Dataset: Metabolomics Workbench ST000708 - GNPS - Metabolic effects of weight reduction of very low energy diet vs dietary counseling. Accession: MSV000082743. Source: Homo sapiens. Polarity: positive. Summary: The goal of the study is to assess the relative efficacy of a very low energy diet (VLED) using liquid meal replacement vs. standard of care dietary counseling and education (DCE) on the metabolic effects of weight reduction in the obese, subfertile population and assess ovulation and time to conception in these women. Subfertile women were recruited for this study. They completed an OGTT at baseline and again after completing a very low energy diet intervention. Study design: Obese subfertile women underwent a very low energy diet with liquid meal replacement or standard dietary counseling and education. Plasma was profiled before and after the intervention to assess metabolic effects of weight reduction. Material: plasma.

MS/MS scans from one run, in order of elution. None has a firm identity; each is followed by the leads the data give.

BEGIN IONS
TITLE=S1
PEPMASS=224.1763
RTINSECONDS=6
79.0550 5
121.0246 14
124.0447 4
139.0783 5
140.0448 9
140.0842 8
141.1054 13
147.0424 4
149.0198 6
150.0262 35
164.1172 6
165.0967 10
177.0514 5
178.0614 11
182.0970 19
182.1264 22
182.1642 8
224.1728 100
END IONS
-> Precursor loses C2H2O to 182.1642. Low-mass fragments fit 164.1172 C9H14N3+.

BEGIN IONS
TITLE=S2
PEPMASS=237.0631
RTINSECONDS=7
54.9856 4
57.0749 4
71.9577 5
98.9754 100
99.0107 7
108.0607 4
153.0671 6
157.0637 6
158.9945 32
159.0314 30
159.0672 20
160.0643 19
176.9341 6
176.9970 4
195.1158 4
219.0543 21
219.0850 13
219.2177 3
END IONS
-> Likely metal adduct ion.

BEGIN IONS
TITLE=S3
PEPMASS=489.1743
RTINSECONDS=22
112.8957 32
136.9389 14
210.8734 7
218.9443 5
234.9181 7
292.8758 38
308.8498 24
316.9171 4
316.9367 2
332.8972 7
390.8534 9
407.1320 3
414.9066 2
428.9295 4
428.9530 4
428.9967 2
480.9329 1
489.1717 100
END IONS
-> Tentative composition C20H34KO11+. This ion alone may not settle the call.

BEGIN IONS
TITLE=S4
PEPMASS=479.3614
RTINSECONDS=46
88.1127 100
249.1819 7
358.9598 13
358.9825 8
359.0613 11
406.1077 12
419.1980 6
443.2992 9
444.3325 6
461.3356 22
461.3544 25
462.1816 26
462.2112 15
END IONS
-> Low-mass fragments fit 88.1127 C5H14N+. Candidate ion formulas, none certain: C31H47N2O2+ (19% of fragment height).

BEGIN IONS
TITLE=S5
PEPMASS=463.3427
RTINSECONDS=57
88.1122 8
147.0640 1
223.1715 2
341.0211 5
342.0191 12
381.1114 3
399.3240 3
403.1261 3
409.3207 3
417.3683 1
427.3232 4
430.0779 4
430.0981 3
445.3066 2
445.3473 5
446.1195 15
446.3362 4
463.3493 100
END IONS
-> Precursor loses CH2O2 + H2O to 399.3240. Low-mass fragments fit 88.1122 C5H14N+.

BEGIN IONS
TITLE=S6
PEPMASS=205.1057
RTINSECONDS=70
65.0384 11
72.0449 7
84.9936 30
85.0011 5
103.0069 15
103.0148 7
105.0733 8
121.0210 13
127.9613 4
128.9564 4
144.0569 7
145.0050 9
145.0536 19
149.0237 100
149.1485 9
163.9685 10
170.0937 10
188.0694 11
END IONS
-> Low-mass fragments fit 72.0449 C3H6NO+, 65.0384 C5H5+.

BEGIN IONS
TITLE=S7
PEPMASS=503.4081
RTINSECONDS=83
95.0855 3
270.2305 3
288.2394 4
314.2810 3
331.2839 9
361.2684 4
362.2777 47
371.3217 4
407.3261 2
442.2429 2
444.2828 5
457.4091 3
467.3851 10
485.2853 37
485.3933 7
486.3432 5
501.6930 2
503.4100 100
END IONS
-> Precursor loses 2 H2O to 467.3851. Low-mass fragments fit 95.0855 C7H11+.

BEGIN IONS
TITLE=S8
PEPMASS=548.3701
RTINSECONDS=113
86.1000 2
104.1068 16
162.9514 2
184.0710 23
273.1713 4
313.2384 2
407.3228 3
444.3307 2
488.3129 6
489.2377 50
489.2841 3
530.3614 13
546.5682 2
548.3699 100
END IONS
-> Tentatively the lipid LPC 20:2 (C28H54NO7P, [M+H]+).

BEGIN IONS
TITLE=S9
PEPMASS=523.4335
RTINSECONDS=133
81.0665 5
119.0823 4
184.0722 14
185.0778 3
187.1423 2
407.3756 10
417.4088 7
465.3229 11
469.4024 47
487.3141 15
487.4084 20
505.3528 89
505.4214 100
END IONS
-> Tentative composition C32H59O5+. A better scan would help confirm this.

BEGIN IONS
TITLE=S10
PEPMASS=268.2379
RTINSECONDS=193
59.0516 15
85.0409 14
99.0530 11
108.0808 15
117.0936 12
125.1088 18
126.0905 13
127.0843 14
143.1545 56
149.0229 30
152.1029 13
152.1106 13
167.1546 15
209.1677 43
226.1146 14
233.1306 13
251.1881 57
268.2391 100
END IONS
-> Low-mass fragments fit 167.1546 C10H19N2+, 143.1545 C8H19N2+, 108.0808 C7H10N+.

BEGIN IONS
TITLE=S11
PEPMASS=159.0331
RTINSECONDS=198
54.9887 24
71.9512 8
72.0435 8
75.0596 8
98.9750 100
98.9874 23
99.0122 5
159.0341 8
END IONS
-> Likely inorganic or metal-containing ion.

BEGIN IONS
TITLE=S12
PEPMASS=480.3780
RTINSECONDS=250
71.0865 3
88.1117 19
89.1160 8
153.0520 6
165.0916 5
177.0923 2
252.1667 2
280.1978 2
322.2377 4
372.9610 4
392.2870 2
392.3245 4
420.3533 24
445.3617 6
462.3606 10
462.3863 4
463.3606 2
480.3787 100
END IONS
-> Low-mass fragments fit 165.0916 C10H13O2+, 88.1117 C5H14N+.

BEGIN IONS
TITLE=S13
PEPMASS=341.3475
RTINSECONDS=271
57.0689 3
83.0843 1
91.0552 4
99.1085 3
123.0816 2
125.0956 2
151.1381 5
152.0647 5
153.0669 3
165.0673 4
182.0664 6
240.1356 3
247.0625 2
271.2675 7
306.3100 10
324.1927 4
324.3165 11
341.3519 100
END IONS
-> Precursor loses H2O + NH3 to 306.3100. Low-mass fragments fit 57.0689 C4H9+.

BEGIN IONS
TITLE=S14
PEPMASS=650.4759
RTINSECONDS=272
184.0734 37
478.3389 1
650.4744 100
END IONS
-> C34H69NO8P+; most likely C34H68NO8P as [M+H]+. No structure assigned.
Assigned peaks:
- m/z 650.4744 precursor
- m/z 184.0734 C5H15NO4P+

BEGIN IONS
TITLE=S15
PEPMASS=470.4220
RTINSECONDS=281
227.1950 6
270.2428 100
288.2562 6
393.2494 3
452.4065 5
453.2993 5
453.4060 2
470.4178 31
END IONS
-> Candidate ion formulas, none certain: C28H56NO4+ (34% of fragment height).

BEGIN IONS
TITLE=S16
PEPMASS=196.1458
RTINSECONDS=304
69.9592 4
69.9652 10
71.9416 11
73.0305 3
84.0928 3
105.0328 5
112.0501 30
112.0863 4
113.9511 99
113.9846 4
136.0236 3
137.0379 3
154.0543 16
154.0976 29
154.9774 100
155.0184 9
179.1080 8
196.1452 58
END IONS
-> Precursor loses C3H6 to 154.0976. Low-mass fragments fit 112.0501 C4H6N3O+.

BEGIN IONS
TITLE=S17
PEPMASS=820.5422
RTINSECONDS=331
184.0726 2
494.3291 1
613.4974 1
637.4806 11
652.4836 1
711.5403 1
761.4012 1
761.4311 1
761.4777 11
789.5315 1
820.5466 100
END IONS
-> C44H80NNaO9P+; most likely C44H80NO9P as [M+Na]+. No structure assigned.

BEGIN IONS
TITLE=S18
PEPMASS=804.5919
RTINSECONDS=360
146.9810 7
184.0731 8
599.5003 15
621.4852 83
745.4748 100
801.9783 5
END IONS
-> Tentative composition C47H83NO7P+. This ion alone may not settle the call.

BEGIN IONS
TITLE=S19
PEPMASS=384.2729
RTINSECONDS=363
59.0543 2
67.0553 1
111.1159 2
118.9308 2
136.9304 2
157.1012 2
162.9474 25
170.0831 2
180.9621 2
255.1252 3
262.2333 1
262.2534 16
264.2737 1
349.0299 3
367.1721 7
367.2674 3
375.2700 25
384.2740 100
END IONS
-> Low-mass fragments fit 157.1012 C12H13+, 111.1159 C8H15+.

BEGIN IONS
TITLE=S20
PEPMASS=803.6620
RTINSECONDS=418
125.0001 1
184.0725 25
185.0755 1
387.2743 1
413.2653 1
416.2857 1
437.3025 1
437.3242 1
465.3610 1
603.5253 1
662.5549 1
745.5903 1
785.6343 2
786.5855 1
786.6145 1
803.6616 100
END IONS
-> C45H92N2O7P+; most likely C45H91N2O7P as [M+H]+. No structure assigned.
Assigned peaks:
- m/z 803.6616 precursor
- m/z 184.0725 C5H15NO4P+

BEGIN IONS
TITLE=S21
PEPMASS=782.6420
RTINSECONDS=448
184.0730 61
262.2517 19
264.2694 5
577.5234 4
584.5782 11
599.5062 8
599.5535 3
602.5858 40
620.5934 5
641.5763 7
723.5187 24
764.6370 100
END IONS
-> Tentative composition C46H89NO6P+. This ion alone may not settle the call.
Assigned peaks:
- m/z 620.5934 C40H78NO3+
- m/z 602.5858 C40H76NO2+
- m/z 584.5782 C40H74NO+
- m/z 264.2694 C18H34N+
- m/z 262.2517 C18H32N+
- m/z 184.0730 C5H15NO4P+

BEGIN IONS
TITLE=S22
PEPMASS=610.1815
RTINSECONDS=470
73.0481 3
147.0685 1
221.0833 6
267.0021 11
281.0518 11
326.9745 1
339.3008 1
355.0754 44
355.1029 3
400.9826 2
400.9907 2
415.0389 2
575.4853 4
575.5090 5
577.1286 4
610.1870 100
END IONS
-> Likely siloxane background ion.

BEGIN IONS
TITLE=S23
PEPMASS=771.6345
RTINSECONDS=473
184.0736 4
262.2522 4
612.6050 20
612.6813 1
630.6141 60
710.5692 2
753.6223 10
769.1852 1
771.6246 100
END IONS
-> Precursor loses H2O to 753.6223, C2H8NO4P to 630.6141.

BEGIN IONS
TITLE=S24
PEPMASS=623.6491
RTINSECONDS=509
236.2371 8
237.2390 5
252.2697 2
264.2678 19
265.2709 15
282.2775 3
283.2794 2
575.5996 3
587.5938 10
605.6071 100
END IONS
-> Candidate ion formulas, none certain: C40H83N2O2+ (60% of fragment height).

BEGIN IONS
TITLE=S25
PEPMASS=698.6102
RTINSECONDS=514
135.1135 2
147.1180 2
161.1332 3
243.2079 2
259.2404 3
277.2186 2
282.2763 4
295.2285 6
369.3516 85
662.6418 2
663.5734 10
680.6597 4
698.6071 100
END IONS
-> Tentative composition C43H81NNaO4+. This ion alone may not settle the call.
Assigned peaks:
- m/z 698.6071 precursor
- m/z 369.3516 C27H45+
